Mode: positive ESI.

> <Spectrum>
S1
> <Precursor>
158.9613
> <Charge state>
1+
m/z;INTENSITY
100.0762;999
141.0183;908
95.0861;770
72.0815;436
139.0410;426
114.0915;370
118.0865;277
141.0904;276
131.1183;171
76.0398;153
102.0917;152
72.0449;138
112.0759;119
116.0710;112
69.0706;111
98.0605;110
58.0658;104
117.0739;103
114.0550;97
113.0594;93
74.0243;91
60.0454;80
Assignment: No confident match or formula. Observed at 10.7 min.

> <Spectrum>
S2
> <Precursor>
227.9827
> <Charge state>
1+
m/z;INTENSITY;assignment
186.9561;999;C3H5ClO5P+ loss of C2H3N
163.9402;632;
128.9509;370;CH3ClO3P+ loss of C4H5NO2
181.9508;337;
227.9824;260;C5H8ClNO5P+ (precursor)
169.9777;229;C3H6ClNO3P+ loss of C2H2O2
146.9614;198;CH5ClO4P+ loss of C4H3NO
171.0920;190;
86.0605;184;C4H8NO+ loss of CClO4P
204.9661;183;
69.0706;129;
121.0648;124;
159.0918;114;
105.9353;112;
55.9352;101;
187.0867;92;
113.9641;81;
186.9821;81;
163.9654;78;
114.0916;74;
135.9459;71;
158.0841;37;
Assignment: Ion formula probably C5H8ClNO5P+. Estimated probability 0.58. Observed at 10.5 min.

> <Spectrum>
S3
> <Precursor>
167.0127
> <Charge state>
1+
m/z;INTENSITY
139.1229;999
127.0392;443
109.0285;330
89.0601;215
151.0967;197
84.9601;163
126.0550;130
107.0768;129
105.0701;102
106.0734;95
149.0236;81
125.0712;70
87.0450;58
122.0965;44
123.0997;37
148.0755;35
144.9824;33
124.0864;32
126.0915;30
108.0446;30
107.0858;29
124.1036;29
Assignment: By mass alone: 87.0450 C4H7O2+. Observed at 10.3 min.

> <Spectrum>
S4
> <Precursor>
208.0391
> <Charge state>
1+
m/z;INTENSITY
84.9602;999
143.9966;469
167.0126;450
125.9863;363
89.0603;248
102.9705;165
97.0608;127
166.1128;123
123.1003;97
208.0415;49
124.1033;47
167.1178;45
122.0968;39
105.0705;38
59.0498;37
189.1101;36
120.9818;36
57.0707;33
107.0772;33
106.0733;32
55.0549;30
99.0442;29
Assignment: Probably not a sample metabolite as such: calcium adduct ion, CaC7H10N3O2+. Estimated probability 0.59. Observed at 10.2 min.

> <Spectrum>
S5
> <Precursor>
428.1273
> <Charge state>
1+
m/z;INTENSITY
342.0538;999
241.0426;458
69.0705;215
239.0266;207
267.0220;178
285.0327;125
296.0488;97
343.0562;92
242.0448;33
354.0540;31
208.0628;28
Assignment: Formula candidates: C21H22N3O5S+ 0.76. Top candidate: [M+H]+ of C21H21N3O5S. Under C21H22N3O5S+: fragment formulas: 342.0538 C16H12N3O4S+, 296.0488 C15H10N3O2S+, 285.0327 C14H9N2O3S+, 241.0426 C13H9N2OS+, 239.0266 C13H7N2OS+, 69.0705 C5H9+. Observed at 10.7 min.

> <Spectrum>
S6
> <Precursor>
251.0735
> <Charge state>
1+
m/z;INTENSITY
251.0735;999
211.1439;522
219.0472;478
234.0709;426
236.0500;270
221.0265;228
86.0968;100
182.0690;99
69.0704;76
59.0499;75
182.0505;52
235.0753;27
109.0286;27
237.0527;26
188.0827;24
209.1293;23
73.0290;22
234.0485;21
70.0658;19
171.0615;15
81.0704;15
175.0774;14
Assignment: Mass differences fit CH4O to 219.0472. By mass alone: 109.0286 C6H5O2+, 69.0704 C5H9+, 59.0499 C3H7O+. Observed at 10.4 min.

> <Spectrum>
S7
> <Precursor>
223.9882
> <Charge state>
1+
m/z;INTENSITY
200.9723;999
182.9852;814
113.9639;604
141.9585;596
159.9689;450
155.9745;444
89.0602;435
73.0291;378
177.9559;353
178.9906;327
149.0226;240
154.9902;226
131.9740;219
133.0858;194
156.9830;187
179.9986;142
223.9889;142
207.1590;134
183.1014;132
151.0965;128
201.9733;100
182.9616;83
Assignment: Likely inorganic or metal-containing ion. Estimated probability 0.80. Observed at 10.7 min.

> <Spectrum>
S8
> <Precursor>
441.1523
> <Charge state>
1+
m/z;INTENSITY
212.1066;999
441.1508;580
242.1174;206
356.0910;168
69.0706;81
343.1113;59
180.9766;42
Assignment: Formula candidates: C20H29N2O5S2+ 0.10. By mass alone: 69.0706 C5H9+. Observed at 10.3 min.

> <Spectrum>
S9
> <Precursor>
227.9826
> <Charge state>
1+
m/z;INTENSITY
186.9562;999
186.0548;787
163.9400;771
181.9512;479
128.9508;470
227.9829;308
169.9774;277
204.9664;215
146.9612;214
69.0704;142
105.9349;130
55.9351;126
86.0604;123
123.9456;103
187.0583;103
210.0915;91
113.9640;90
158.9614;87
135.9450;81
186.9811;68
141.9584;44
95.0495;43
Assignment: Likely inorganic or metal-containing ion. Estimated probability 0.65. Observed at 10.2 min.

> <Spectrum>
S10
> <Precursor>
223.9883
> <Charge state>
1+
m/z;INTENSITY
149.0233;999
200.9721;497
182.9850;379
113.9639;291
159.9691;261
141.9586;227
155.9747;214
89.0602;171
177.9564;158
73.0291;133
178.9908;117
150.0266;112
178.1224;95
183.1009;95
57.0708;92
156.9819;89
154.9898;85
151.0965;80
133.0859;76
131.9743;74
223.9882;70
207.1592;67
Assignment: Probably not a sample metabolite as such: iron adduct ion, FeC7H8N2O3+. Estimated probability 0.93. Observed at 10.3 min.

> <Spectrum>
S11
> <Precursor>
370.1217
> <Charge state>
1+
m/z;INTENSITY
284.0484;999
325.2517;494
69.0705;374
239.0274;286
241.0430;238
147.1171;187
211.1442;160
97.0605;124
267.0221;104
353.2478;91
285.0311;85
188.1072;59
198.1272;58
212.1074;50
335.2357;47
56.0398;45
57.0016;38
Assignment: By mass alone: 147.1171 C11H15+, 69.0705 C5H9+. Observed at 10.8 min.

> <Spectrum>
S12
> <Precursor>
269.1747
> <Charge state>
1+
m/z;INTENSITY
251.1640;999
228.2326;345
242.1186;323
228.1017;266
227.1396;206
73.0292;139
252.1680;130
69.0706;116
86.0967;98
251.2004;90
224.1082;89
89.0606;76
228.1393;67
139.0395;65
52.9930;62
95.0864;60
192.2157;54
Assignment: Ion formula probably C15H25O4+. Observed at 10.4 min.

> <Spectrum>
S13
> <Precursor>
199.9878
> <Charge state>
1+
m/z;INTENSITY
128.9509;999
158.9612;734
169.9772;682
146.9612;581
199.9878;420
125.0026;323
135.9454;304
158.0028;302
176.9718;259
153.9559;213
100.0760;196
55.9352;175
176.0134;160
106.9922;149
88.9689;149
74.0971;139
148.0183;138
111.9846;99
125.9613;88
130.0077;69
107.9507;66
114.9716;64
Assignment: Probably not a sample metabolite as such: iron adduct ion, FeC5H8N2O3+. Estimated probability 0.93. Observed at 10.3 min.

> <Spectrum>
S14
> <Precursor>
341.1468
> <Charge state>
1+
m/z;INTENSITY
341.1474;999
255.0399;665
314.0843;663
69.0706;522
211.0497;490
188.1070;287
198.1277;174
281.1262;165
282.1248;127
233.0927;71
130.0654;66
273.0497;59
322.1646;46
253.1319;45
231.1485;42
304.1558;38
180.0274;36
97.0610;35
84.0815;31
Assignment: Ion formula probably C17H22N2NaO4+. Observed at 10.3 min.

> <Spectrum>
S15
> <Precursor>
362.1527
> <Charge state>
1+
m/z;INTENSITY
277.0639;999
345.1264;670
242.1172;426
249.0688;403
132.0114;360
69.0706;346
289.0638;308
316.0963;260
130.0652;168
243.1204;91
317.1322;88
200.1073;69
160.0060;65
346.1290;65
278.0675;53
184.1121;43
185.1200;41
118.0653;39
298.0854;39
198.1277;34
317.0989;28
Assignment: Likely metal adduct ion. Estimated probability 0.51. Observed at 10.7 min.

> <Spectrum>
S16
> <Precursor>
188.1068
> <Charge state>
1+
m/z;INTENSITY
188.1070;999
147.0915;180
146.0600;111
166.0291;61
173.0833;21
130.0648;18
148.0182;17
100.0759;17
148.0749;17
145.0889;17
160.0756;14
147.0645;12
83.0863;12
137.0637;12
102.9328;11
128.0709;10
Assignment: Composition C12H14NO+; not identified further. Observed at 10.3 min.

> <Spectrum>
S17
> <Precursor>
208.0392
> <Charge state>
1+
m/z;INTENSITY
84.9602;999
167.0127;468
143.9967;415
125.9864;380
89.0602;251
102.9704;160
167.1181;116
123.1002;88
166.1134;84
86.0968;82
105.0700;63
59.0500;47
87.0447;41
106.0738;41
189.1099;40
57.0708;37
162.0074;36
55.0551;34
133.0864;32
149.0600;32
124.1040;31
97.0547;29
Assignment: Probably not a sample metabolite as such: calcium adduct ion, CaC7H10N3O2+. Estimated probability 0.59. Observed at 10.7 min.

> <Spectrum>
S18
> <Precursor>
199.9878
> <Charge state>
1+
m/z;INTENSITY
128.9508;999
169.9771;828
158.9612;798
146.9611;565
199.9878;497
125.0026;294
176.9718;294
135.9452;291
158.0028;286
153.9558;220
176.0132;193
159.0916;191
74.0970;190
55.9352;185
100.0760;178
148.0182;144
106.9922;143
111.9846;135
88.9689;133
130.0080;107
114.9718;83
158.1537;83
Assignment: Probably not a sample metabolite as such: iron adduct ion, FeC5H8N2O3+. Estimated probability 0.93. Observed at 10.6 min.

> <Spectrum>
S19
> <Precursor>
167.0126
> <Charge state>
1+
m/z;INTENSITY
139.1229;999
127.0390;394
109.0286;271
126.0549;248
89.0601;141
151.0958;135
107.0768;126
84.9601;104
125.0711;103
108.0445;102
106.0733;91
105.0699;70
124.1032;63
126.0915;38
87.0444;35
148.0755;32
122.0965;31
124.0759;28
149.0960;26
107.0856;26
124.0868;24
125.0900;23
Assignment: Not annotated. Observed at 10.7 min.

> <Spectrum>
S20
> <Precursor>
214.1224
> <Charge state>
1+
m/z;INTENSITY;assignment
214.1223;999;C14H16NO+ (precursor)
146.0600;168;C9H8NO+ loss of C5H8
69.0706;128;C5H9+ loss of C9H7NO
86.0605;74;C4H8NO+ loss of C10H8
88.0759;46;C4H10NO+ loss of C10H6
173.0789;44;
100.0759;43;C5H10NO+ loss of C9H6
173.1075;37;
158.0598;19;C10H8NO+ loss of C4H8
178.9911;16;
172.1689;12;
149.9398;12;
81.0702;11;C6H9+ loss of C8H7NO
57.0708;10;C4H9+ loss of C10H7NO
72.0814;10;C4H10N+ loss of C10H6O
174.1103;9;
118.0651;9;C8H8N+ loss of C6H8O
172.9561;9;
87.0636;8;
131.9288;8;
158.0964;8;C11H12N+ loss of C3H4O
119.0860;8;C9H11+ loss of C5H5NO
Assignment: Ion C14H16NO+, likely [M+H]+ of C14H15NO; structure open. Estimated probability 0.85. Observed at 10.7 min.

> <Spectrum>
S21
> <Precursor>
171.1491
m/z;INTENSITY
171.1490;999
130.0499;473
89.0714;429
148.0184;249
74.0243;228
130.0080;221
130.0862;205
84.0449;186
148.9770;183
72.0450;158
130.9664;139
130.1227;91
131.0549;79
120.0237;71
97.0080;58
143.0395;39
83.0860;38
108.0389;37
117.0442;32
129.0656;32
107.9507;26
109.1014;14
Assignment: Ion formula probably C9H19N2O+. The call may need more than this one scan. Observed at 10.6 min.

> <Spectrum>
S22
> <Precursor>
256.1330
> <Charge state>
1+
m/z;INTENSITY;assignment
256.1331;999;C16H18NO2+ (precursor)
122.0966;910;C8H12N+ loss of C8H6O2
105.0701;898;C8H9+ loss of C8H9NO2
107.0494;355;C7H7O+ loss of C9H11NO
214.1223;246;C14H16NO+ loss of C2H2O
135.0441;140;C8H7O2+ loss of C8H11N
146.0600;57;C9H8NO+ loss of C7H10O
215.1259;54;
69.0705;51;C5H9+ loss of C11H9NO2
95.0498;43;C6H7O+ loss of C10H11NO
211.0501;39;
106.0737;34;
123.1000;31;
146.0964;29;
239.1485;26;
213.1382;26;
227.0815;25;
108.0526;21;
89.0600;21;
Assignment: Tentatively 2-(2-hydroxyphenyl)-N-(2-phenylethyl)acetamide, O=C(Cc1ccccc1O)NCCc1ccccc1 (C16H17NO2, [M+H]+). Estimated probability 0.64. Observed at 10.3 min.
Ranked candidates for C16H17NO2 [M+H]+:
- 2-(2-hydroxyphenyl)-N-(2-phenylethyl)acetamide, O=C(Cc1ccccc1O)NCCc1ccccc1 (0.64)
- none of these (0.36)

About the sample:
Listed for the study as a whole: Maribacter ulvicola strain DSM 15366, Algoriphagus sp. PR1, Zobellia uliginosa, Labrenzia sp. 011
Preparation in this study: Cultures in marine broth; SPE extraction eluted with 20, 50 and 100% methanol; analysed by high-resolution ESI LC-MS/MS.
Run details: extract: SPE with methanol steps (20, 50, 100%); medium: marine broth
Project: SPE extracts of four marine bacteria cultured in marine broth
